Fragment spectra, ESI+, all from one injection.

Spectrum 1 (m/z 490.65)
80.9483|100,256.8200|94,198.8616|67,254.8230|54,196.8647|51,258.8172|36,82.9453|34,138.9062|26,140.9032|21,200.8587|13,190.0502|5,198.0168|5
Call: Likely inorganic or metal-containing ion. (p = 0.80). Elutes at 2.8 min.

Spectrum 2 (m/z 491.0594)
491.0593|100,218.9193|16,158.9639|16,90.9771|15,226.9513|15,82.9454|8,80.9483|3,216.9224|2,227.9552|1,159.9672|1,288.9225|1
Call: Likely inorganic or metal-containing ion. (p = 0.80). Elutes at 2.7 min.

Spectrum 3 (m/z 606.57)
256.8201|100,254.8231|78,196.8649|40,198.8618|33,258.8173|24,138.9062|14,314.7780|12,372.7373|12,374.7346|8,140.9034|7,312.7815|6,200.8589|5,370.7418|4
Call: Likely inorganic or metal-containing ion. (p = 0.80). Elutes at 2.8 min.

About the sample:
Species: Theonella swinhoei
MS platform: Q Exactive
Preparation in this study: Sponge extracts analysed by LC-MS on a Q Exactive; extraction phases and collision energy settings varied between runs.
Study: Theonella swinhoei (white chemotype)
